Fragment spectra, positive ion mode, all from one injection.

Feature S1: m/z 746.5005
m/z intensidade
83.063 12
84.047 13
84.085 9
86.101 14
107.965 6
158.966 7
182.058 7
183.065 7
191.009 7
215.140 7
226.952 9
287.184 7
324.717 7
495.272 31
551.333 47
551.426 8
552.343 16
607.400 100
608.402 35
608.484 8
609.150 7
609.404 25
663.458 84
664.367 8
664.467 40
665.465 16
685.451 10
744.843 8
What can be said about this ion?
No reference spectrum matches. Tentative formulas, best first: C46H68NO7+ (72% of fragment height). RT = 780 s

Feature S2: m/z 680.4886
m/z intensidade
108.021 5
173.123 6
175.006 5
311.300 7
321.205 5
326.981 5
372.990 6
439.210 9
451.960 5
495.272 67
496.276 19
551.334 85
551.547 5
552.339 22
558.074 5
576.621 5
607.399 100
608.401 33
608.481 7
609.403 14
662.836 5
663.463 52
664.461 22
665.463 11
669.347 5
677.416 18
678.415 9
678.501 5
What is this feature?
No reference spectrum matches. Tentative formulas, best first: C35H71NO9P+ (78% of fragment height). Neutral losses: NH3 to 663.463. RT = 778 s

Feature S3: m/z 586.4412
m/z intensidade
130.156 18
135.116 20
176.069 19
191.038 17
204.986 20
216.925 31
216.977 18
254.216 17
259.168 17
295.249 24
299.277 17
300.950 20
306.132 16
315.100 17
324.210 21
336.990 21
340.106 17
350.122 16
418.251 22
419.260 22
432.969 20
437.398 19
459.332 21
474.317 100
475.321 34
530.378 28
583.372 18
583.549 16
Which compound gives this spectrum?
Ion formula probably C38H56N3O2+. A better scan would help confirm this. Much of the strong signal is not assigned to this ion. RT = 708 s

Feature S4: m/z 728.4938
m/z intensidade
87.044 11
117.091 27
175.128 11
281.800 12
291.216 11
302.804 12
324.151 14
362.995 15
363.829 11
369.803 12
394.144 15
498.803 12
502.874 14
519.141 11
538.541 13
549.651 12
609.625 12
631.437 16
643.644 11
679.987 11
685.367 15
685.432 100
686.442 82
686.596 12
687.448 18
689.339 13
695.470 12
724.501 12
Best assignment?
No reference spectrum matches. Tentative formulas, best first: C39H70NO11+ (55% of fragment height). Neutral losses: C3H6 to 686.442. Small ions: 87.044 C4H7O2+. RT = 560 s

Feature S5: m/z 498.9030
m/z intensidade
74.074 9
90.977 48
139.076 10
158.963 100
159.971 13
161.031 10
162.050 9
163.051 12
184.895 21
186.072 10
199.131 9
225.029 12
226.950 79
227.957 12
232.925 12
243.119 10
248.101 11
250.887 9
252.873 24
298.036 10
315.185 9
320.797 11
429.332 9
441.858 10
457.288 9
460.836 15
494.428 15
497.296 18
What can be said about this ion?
Reads as inorganic or metal-containing ion. A better scan would help confirm this. RT = 791 s

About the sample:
Species named by the depositors: Homo sapiens
Instrument: maXis
Preparation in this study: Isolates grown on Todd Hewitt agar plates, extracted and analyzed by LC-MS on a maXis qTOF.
Sample: material: clinical isolate from cystic fibrosis patient; medium: Todd Hewitt agar
Project: CF Strains Todd Hewitt Agar
